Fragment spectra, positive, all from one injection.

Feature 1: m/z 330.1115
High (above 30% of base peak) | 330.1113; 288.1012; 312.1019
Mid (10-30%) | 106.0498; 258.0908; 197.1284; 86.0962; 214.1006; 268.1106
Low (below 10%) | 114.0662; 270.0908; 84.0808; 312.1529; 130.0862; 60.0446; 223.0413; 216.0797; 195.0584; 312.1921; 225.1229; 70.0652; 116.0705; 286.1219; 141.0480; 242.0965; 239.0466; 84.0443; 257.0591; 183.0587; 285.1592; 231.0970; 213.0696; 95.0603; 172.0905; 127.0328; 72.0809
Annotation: Peaks explained: 312.1019 C13H18N3O4S+, 288.1012 C11H18N3O4S+, 106.0498 C3H8NO3+. Ion formula probably C13H20N3O5S+. Observed at 7.1 min.

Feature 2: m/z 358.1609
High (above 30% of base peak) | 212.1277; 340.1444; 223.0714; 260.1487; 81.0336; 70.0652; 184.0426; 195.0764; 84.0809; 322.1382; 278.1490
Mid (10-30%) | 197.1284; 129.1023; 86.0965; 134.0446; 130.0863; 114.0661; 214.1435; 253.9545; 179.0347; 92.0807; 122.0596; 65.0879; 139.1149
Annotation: Fragments with one fitting formula: 84.0809 C5H10N+, 81.0336 C5H5O+, 70.0652 C4H8N+. Commonly read as 84.0809 (lysine or pipecolate immonium), 70.0652 (proline immonium), though other structures fit. Observed at 7.1 min.

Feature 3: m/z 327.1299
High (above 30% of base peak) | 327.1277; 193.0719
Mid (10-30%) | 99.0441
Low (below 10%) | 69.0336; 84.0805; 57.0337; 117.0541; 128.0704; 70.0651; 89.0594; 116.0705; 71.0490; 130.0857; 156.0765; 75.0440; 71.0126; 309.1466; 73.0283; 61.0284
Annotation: Tentative formulas, best first: C13H19N4O6+ (94% of fragment height). Fragments with one fitting formula: 99.0441 C5H7O2+, 84.0805 C5H10N+, 69.0336 C4H5O+. Observed at 6.9 min.

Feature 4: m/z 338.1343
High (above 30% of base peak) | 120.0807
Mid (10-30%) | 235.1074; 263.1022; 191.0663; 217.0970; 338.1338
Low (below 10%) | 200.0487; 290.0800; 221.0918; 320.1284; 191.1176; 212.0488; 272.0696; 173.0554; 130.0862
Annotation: Fragment formulas: 235.1074 C12H15N2O3+, 120.0807 C8H10N+. Tentatively Asp-Phe-Gly, NC(CC(=O)O)C(=O)NC(Cc1ccccc1)C(=O)NCC(=O)O or a related isomer (C15H19N3O6, [M+H]+). Observed at 7.5 min.

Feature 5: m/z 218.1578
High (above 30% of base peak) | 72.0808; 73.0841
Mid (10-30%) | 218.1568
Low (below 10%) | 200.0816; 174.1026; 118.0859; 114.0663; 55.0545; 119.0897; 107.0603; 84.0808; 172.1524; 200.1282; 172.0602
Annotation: Fragments with one fitting formula: 72.0808 C4H10N+. Observed at 7.3 min.

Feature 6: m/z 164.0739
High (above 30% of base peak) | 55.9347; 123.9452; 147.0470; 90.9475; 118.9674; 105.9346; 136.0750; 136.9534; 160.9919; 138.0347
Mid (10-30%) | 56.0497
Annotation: Fragments: 147.0470 C6H11O2S+, 56.0497 C3H6N+. Ion formula probably C6H14NO2S+. Observed at 6.6 min.

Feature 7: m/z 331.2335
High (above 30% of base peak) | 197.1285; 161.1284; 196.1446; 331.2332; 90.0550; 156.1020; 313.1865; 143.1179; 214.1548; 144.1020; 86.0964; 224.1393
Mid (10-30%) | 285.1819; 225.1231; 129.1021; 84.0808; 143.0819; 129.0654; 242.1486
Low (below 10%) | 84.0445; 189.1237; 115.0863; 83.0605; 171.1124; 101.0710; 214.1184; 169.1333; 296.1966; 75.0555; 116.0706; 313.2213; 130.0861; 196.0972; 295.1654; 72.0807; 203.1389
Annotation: Fragment formulas: 197.1285 C10H17N2O2+, 196.1446 C10H18N3O+, 161.1284 C7H17N2O2+, 156.1020 C8H14NO2+, 143.1179 C7H15N2O+, 90.0550 C3H8NO2+. Ion formula probably C15H31N4O4+. Observed at 7.5 min.

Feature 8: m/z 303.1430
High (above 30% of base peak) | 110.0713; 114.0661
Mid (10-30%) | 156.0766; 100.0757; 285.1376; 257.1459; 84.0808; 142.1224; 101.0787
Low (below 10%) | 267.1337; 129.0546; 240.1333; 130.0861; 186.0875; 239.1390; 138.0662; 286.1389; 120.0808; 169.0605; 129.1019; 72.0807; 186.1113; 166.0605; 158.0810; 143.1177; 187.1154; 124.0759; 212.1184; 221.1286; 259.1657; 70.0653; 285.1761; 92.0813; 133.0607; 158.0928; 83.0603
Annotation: Fragments with one fitting formula: 156.0766 C6H10N3O2+, 114.0661 C4H8N3O+, 110.0713 C5H8N3+. Commonly read as 110.0713 (histidine immonium), though other structures fit. Observed at 7.0 min.

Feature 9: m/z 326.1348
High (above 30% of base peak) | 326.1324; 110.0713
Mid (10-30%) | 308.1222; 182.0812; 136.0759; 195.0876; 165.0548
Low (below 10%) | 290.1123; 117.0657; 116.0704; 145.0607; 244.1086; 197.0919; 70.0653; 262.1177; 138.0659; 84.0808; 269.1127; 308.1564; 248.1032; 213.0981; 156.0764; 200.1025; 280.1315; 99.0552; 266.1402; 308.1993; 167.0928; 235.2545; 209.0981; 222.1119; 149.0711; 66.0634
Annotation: Mass differences fit C5H7NO3 to 197.0919. Fragments with one fitting formula: 136.0759 C8H10NO+, 117.0657 C4H9N2O2+, 110.0713 C5H8N3+. Commonly read as 136.0759 (tyrosine immonium), 110.0713 (histidine immonium), though other structures fit. Observed at 7.1 min.

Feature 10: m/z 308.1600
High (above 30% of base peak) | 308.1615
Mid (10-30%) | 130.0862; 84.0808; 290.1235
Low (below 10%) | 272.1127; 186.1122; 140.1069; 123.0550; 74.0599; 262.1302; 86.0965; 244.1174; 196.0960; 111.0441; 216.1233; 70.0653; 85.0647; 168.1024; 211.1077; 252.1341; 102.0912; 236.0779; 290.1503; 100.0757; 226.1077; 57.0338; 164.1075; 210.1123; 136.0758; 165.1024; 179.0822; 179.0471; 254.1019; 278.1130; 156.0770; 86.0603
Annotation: Fragments: 186.1122 C9H16NO3+, 140.1069 C8H14NO+, 130.0862 C6H12NO2+, 123.0550 C6H7N2O+, 84.0808 C5H10N+, 74.0599 C3H8NO+. Ion formula probably C15H22N3O4+. Observed at 6.8 min.

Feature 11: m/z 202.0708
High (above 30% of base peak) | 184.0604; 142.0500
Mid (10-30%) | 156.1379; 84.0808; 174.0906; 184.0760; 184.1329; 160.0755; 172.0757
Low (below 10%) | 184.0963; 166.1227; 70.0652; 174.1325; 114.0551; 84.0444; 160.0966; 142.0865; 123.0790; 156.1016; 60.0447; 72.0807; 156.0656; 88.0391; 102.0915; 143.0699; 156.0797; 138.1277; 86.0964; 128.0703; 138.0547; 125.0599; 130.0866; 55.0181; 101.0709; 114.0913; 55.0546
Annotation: Peaks explained: 184.0604 C8H10NO4+, 142.0500 C6H8NO3+, 114.0551 C5H8NO2+, 84.0808 C5H10N+, 84.0444 C4H6NO+, 70.0652 C4H8N+. C8H12NO5+; most likely C8H11NO5 as [M+H]+. No structure assigned. Observed at 6.8 min.

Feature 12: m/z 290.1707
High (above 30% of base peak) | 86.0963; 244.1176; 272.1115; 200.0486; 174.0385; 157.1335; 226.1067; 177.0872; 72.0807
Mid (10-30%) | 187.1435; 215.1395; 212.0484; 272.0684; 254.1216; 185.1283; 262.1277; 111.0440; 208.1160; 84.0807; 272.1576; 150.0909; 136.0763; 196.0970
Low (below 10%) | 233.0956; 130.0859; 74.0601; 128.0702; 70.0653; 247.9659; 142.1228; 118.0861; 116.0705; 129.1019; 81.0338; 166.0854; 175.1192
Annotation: C12H24N3O5+; most likely C12H23N3O5 as [M+H]+. No structure assigned. Observed at 6.9 min.
Possible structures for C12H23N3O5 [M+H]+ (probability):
  Leu-Ala-Ser, CC(C)CC(N)C(=O)NC(C)C(=O)NC(CO)C(=O)O 0.09
  Ile-Ala-Ser, CCC(C)C(N)C(=O)NC(C)C(=O)NC(CO)C(=O)O 0.06
  not listed 0.85

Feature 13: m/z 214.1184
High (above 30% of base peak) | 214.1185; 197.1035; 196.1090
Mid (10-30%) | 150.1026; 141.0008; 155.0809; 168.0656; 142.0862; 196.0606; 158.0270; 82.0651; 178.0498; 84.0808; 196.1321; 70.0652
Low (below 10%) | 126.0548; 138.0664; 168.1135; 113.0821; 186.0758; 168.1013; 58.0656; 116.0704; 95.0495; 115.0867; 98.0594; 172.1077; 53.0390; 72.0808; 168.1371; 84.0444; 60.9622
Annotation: Peaks explained: 168.0656 C8H10NO3+, 155.0809 C7H11N2O2+, 150.1026 C8H12N3+, 142.0862 C7H12NO2+. C9H16N3O3+; most likely C9H15N3O3 as [M+H]+. No structure assigned. Observed at 7.0 min.

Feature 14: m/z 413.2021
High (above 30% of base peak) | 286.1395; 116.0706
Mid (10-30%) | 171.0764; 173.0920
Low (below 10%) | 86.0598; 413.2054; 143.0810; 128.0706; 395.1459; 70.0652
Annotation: C18H29N4O7+; most likely C18H28N4O7 as [M+H]+. No structure assigned. This scan alone may not settle the call. Observed at 6.8 min.
Possible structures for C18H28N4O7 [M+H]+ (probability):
  CC(NC(=O)C1CCCN1C(=O)C(CCC(=O)O)NC(=O)C1CCCN1)C(=O)O (in silico) 0.12
  not listed 0.88

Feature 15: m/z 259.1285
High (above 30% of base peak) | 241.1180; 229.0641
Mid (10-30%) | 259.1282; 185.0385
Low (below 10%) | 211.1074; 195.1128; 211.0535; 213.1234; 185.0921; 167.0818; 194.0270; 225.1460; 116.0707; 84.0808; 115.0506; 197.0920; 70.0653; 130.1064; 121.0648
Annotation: Main product ions: 241.1180 C11H17N2O4+, 213.1234 C10H17N2O3+, 211.1074 C10H15N2O3+, 195.1128 C10H15N2O2+. C11H19N2O5+; most likely C11H18N2O5 as [M+H]+. No structure assigned. Observed at 6.3 min.

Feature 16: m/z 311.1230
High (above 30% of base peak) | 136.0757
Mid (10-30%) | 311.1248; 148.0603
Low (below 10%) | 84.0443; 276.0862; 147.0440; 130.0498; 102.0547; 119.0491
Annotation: Tentatively tyrosylglutamic acid, NC(Cc1ccc(O)cc1)C(=O)NC(CCC(=O)O)C(=O)O or a related isomer (C14H18N2O6, [M+H]+). Likely class: Carboxylic acids and derivatives. Observed at 6.8 min.
Possible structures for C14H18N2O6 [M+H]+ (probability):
  tyrosylglutamic acid, NC(Cc1ccc(O)cc1)C(=O)NC(CCC(=O)O)C(=O)O 0.54
  not listed 0.46

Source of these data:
Sample origin: Homo sapiens
Method: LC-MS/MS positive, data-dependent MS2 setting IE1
Extract: wet
Treatment: omnivore diet
Material: stool
Project: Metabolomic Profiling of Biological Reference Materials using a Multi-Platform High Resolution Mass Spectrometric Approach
Tags: Metabolomics, Biofluid
MassIVE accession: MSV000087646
